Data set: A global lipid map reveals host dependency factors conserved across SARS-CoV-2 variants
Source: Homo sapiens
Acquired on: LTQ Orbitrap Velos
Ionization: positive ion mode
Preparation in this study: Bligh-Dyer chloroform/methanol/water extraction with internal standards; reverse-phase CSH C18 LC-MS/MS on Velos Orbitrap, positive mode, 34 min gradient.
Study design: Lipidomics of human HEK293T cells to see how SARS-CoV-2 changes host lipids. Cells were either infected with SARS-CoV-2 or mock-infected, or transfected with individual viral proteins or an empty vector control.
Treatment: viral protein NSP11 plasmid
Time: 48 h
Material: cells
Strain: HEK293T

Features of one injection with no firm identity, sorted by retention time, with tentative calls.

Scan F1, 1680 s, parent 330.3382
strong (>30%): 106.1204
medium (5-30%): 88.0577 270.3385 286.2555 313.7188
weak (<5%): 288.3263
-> Best ion formula, uncertain: C20H44NO2+. Much of the strong signal is not assigned to this ion.

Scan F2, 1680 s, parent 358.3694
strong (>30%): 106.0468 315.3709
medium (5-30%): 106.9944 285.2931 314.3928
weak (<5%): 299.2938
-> Best ion formula, uncertain: C22H48NO2+.

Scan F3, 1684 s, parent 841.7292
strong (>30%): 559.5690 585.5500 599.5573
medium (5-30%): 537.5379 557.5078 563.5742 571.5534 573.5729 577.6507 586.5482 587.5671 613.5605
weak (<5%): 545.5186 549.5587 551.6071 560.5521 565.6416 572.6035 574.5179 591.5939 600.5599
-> The ion is C52H98NaO6+. This scan alone may not settle the call.

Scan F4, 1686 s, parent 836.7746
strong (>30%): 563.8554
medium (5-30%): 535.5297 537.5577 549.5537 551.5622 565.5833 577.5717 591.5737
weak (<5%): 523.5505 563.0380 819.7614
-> Best ion formula, uncertain: C52H102NO6+. This scan alone may not settle the call. Much of the strong signal is not assigned to this ion.

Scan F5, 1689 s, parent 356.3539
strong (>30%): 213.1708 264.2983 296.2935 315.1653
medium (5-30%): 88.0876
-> The ion is C22H46NO2+.

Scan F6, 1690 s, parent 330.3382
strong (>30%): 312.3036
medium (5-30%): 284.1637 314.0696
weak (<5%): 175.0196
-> Ion C20H44NO2+, likely [M+NH4]+ of C20H40O2; structure open. Confidence 0.74.
Chance of each structure for C20H40O2 [M+NH4]+: eicosanoate, CCCCCCCCCCCCCCCCCCCC(=O)O, p=0.49; ethyl stearate, CCCCCCCCCCCCCCCCCC(=O)OCC, p=0.07; Octadecyl acetate, CCCCCCCCCCCCCCCCCCOC(C)=O, p=0.04; Decyl decanoate, CCCCCCCCCCOC(=O)CCCCCCCCC, p=0.04; not listed, p=0.36

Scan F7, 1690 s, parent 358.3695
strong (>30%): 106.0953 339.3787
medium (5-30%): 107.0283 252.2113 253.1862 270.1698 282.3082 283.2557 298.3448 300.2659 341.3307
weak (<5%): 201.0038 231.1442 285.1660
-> Best ion formula, uncertain: C22H48NO2+.

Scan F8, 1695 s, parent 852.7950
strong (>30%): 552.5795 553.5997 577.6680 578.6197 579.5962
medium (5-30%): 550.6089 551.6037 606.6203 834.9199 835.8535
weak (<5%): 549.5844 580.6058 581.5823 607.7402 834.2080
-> Best ion formula, uncertain: C53H104NO6+. What was isolated is the M+2 isotope of that ion.

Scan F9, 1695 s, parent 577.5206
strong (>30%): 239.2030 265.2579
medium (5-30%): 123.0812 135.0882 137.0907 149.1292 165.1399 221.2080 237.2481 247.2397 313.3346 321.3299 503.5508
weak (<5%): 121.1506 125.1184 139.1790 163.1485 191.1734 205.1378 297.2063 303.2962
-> Best ion formula, uncertain: C37H69O4+. Much of the strong signal is not assigned to this ion.

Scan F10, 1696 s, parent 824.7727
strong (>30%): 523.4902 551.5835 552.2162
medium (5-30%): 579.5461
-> Best ion formula, uncertain: C51H102NO6+.

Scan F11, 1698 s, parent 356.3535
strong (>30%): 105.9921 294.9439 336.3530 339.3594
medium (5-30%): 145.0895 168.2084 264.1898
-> Best ion formula, uncertain: C22H46NO2+.

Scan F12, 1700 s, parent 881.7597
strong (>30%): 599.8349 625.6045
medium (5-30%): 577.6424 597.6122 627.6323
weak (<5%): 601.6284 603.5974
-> The ion is C55H102NaO6+. This scan alone may not settle the call. Much of the strong signal is not assigned to this ion.

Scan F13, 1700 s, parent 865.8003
strong (>30%): 341.3544 [C21H45N2O+] 565.5211 [C36H69O4+] 566.5253 577.5222 [C37H69O4+] 578.5247 579.5844 [C37H75N2O2+] 591.5372 [C38H71O4+] 592.5416
medium (5-30%): 95.0859 [C7H11+] 97.1017 [C7H13+] 109.1018 [C8H13+] 111.1177 [C8H15+] 121.1019 [C9H13+] 123.1175 [C9H15+] 137.1329 [C10H17+] 151.1497 [C11H19+] 239.2380 [C16H31O+] 265.2533 [C18H33O+] 564.5126 594.5618 606.5588
weak (<5%): 96.0894 138.1362 191.0394 266.2555 268.3001 [C18H38N+] 327.2871 439.2010 521.5508 538.4943 569.4528 595.5530 635.6804 686.2354 818.1791 820.3809
-> Best ion formula, uncertain: C53H105N2O6+. This scan alone may not settle the call. Confidence 0.77.

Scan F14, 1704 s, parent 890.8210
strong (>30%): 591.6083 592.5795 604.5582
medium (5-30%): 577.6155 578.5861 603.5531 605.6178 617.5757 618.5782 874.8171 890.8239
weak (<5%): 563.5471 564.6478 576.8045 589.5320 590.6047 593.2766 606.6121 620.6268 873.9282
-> Best ion formula, uncertain: C56H108NO6+.

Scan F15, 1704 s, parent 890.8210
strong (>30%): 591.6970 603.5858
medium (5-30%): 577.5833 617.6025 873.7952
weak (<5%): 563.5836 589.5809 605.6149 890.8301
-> Best ion formula, uncertain: C56H108NO6+.

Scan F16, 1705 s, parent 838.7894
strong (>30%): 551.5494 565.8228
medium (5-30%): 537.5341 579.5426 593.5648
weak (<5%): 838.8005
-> Best ion formula, uncertain: C52H104NO6+. Much of the strong signal is not assigned to this ion.
